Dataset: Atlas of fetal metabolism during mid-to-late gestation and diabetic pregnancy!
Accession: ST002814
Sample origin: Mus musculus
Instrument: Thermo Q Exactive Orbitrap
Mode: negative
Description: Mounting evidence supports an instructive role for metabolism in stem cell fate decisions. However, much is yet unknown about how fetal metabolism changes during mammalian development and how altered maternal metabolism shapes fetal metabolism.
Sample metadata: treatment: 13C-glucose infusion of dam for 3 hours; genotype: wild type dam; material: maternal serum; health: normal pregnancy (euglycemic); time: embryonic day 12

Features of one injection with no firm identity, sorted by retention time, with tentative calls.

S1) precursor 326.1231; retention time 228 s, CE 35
164.0701 100
144.0801 88
186.0909 67
118.0646 44
206.0807 40
149.0591 24
71.0123 21
147.0432 18
59.0123 16
73.0280 15
89.0230 15
168.0806 14
94.0283 12
101.0229 11
174.0910 11
119.0489 9
141.0696 8
158.0965 8 C11H12N-
142.0645 6
72.9915 5
132.0804 4
85.0276 4
Assignment: [M-H]- of C15H21NO7; best candidate, uncertain: O=CC(NC(Cc1ccccc1)C(=O)O)C(O)C(O)C(O)CO.
Candidates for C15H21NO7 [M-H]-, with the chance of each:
- O=CC(NC(Cc1ccccc1)C(=O)O)C(O)C(O)C(O)CO (0.52)
- O=C(O)C(Cc1ccccc1)NC1C(O)OC(CO)C(O)C1O (in silico) (0.05)
- other (0.43)

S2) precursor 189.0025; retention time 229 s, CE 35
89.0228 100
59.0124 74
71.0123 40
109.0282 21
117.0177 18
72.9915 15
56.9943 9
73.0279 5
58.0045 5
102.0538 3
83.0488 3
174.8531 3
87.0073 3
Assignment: Best ion formula, uncertain: C6H5O7-. A better scan would help confirm this. Much of the strong signal is not assigned to this ion.

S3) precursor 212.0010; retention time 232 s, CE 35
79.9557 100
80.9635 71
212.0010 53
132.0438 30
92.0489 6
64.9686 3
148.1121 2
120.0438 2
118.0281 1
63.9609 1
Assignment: The ion is C8H6NO4S-. A better scan would help confirm this. Much of the strong signal is not assigned to this ion.

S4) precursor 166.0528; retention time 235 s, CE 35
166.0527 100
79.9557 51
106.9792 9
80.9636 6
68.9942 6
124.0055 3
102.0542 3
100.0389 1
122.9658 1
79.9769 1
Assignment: Reads as inorganic or metal-containing ion. A better scan would help confirm this.

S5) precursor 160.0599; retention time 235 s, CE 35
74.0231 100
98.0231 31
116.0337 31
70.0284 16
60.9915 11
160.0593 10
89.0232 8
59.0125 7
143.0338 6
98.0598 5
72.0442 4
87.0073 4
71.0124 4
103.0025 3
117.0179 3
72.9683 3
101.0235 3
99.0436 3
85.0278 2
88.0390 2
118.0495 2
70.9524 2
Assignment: [M-H]- of C6H11NO4, probably N-acetyl-threonine, CC(=O)NC(C(=O)O)C(C)O. Much of the strong signal is not assigned to this ion.

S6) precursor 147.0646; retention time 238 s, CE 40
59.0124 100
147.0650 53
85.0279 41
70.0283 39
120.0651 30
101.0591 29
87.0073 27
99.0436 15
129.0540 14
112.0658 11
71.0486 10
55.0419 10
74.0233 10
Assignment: Precursor loses H2O to 129.0540, CH2O2 to 101.0591.

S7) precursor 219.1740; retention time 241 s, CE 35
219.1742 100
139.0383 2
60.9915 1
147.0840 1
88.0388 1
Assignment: Best ion formula, uncertain: C15H23O-. A better scan would help confirm this.

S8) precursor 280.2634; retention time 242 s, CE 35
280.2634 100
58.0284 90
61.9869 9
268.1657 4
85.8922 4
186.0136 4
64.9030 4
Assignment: Best ion formula, uncertain: C18H34NO-.

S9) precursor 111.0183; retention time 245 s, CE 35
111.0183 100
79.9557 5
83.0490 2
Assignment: Reads as inorganic or metal-containing ion. A better scan would help confirm this.

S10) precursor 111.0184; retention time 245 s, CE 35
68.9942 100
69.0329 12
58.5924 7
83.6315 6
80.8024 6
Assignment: Reads as inorganic or metal-containing ion. A better scan would help confirm this.

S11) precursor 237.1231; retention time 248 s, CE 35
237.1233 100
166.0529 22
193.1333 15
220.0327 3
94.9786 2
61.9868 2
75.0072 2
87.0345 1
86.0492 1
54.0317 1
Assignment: Best ion formula, uncertain: C12H17N2O3-. A better scan would help confirm this.

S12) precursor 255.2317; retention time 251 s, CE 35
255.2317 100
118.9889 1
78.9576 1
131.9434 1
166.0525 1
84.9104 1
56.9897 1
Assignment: Best ion formula, uncertain: C16H31O2-.

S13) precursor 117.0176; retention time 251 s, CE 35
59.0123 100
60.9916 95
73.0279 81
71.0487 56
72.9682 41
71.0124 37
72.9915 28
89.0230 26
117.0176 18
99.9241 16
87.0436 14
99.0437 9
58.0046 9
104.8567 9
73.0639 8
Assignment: Precursor loses CO2 to 73.0279, CH2O2 to 71.0124. The spectrum may be mixed.

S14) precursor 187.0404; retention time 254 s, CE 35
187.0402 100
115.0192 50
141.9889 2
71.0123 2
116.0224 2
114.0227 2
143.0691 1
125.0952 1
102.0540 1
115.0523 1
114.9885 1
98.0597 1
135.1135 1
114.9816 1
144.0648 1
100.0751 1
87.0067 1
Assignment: Candidate ion formulas, none certain: C11H7O3- (32% of fragment height). Top candidate: [M-H]- of C11H8O3.

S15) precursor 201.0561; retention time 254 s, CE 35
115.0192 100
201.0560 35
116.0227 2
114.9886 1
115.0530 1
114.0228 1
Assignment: Best ion formula, uncertain: C12H9O3-.

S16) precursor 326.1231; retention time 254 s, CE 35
144.0803 100
186.0910 75
118.0645 54
164.0704 45
206.0807 39
149.0591 32
73.0280 28
174.0910 25
71.0122 20
168.0800 20 C9H12O3-•
59.0122 16
119.0490 14
89.0228 13
94.0282 12
147.0434 10
158.0961 8
172.0759 7 C11H10NO-
144.0355 7
322.6899 6
101.0225 6
66.0955 5
72.8989 5
Assignment: [M-H]- of C15H21NO7; best candidate, uncertain: O=CC(NC(Cc1ccccc1)C(=O)O)C(O)C(O)C(O)CO.
Candidates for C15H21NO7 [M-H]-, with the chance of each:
- O=CC(NC(Cc1ccccc1)C(=O)O)C(O)C(O)C(O)CO (0.52)
- O=C(O)C(Cc1ccccc1)NC1C(O)OC(CO)C(O)C1O (in silico) (0.05)
- other (0.43)

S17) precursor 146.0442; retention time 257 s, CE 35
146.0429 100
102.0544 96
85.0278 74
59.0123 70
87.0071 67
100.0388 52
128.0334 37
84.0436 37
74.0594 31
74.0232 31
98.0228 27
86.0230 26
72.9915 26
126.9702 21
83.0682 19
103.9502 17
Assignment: Precursor loses H2O to 128.0334, CO2 to 102.0544, CH2O2 to 100.0388, C2H4O2 to 86.0230.

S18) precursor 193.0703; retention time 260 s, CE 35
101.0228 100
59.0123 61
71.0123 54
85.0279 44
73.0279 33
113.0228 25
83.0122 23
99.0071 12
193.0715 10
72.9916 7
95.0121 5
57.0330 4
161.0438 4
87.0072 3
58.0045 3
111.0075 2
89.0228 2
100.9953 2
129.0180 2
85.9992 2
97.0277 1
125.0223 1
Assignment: Best ion formula, uncertain: C7H13O6-. The call may need more than this one scan. Much of the strong signal is not assigned to this ion.

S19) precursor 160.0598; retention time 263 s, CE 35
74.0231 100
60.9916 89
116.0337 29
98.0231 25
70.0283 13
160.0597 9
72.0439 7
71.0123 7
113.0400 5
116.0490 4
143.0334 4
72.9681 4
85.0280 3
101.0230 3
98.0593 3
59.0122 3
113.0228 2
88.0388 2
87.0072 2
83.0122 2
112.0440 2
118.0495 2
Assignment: [M-H]- of C6H11NO4, probably N-acetyl-threonine, CC(=O)NC(C(=O)O)C(C)O. Much of the strong signal is not assigned to this ion.

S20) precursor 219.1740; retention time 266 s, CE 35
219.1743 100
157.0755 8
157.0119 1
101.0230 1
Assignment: The ion is C15H23O-. A better scan would help confirm this.

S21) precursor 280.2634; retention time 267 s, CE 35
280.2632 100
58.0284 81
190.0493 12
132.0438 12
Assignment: Best ion formula, uncertain: C18H34NO-.

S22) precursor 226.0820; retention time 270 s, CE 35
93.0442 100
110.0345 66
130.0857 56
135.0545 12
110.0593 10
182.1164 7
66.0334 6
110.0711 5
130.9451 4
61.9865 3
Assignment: [M-H]- of C9H13N3O4, probably Deoxycytidine, N=c1ccn(C2CC(O)C(CO)O2)c(O)n1. Class: Pyrimidine nucleosides.
Candidates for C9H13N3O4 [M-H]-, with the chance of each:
- Deoxycytidine, N=c1ccn(C2CC(O)C(CO)O2)c(O)n1 (0.81)
- other (0.19)
